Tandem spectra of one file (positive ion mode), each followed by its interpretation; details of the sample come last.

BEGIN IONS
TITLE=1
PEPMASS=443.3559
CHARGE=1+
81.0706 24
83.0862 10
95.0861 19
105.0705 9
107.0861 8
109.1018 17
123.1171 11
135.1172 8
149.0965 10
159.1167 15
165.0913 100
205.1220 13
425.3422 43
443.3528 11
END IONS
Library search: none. Formula: undetermined. Low-mass fragments fit 159.1167 C12H15+, 149.0965 C10H13O+, 135.1172 C10H15+, 123.1171 C9H15+, 109.1018 C8H13+, 107.0861 C8H11+, 105.0705 C8H9+, 95.0861 C7H11+, 83.0862 C6H11+, 81.0706 C6H9+. RT = 577 s

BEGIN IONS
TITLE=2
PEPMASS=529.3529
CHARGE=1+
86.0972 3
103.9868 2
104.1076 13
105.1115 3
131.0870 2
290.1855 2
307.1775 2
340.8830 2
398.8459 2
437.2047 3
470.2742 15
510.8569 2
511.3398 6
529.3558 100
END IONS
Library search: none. Formula: undetermined. Low-mass fragments fit 104.1076 C5H14NO+, 86.0972 C5H12N+. RT = 580 s

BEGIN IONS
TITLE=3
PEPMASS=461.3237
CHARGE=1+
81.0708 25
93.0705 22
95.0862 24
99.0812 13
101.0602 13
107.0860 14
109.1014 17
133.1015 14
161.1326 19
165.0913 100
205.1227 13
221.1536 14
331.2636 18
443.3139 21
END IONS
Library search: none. Candidate ion formulas, none certain: C23H45N2O7+ (96% of fragment height). The first would be C23H44N2O7 as [M+H]+. If C23H45N2O7+: peaks explained: 443.3139 C23H43N2O6+, 331.2636 C22H35O2+, 221.1536 C14H21O2+, 205.1227 C13H17O2+, 165.0913 C10H13O2+, 161.1326 C12H17+, 133.1015 C10H13+, 109.1014 C8H13+, 107.0860 C8H11+, 101.0602 C5H9O2+, 99.0812 C6H11O+, 95.0862 C7H11+, 93.0705 C7H9+, 81.0708 C6H9+. Neutral losses: H2O to 443.3139. RT = 591 s

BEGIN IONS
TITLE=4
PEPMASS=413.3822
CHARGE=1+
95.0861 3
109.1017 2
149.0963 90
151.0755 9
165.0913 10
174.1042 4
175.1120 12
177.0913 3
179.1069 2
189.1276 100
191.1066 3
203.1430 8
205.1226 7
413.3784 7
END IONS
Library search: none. Candidate ion formulas, none certain: C26H53OS+ (72% of fragment height). RT = 625 s

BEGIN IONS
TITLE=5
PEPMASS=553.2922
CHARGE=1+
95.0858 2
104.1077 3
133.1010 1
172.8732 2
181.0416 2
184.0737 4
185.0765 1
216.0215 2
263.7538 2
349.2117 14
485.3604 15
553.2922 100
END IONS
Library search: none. Formula: undetermined. Low-mass fragments fit 133.1010 C10H13+, 104.1077 C5H14NO+, 95.0858 C7H11+. RT = 630 s

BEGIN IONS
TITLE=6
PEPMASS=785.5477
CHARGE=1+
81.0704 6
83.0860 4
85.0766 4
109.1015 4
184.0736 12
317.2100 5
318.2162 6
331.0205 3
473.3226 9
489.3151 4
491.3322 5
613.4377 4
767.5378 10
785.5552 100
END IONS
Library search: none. Formula: undetermined. Neutral losses: H2O to 767.5378. Low-mass fragments fit 109.1015 C8H13+, 85.0766 C4H9N2+, 83.0860 C6H11+, 81.0704 C6H9+. RT = 642 s

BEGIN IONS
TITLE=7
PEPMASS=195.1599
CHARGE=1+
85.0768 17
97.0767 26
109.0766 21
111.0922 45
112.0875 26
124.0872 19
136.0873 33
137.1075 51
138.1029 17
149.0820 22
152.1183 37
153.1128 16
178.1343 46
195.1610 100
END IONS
Ion C10H19N4+, likely [M+H]+ of C10H18N4; structure open. RT = 651 s.
Annotated peaks: 195.1610 C10H19N4+ (precursor); 178.1343 C10H16N3+ (NH3 lost); 152.1183 C8H14N3+ (C2H5N lost); 138.1029 C7H12N3+ (C3H7N lost); 137.1075 C8H13N2+ (C2H6N2 lost); 136.0873 C7H10N3+ (C3H9N lost); 124.0872 C6H10N3+ (C4H9N lost); 112.0875 C5H10N3+ (C5H9N lost); 111.0922 C6H11N2+ (C4H8N2 lost); 109.0766 C6H9N2+ (C4H10N2 lost); 97.0767 C5H9N2+ (C5H10N2 lost); 85.0768 C4H9N2+ (C6H10N2 lost)

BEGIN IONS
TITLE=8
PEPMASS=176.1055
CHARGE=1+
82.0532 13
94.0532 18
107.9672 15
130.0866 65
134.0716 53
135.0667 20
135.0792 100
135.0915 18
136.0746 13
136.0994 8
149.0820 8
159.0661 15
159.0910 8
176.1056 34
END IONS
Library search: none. Formula: undetermined. Low-mass fragments fit 135.0915 C8H11N2+, 134.0716 C7H8N3+. RT = 826 s

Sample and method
Species: Mus musculus
Acquired on: Q Exactive
This injection: method: C18 reverse phase, positive ESI, Q Exactive; material: feces; extract: methanol-water (4:1); health: healthy
Title: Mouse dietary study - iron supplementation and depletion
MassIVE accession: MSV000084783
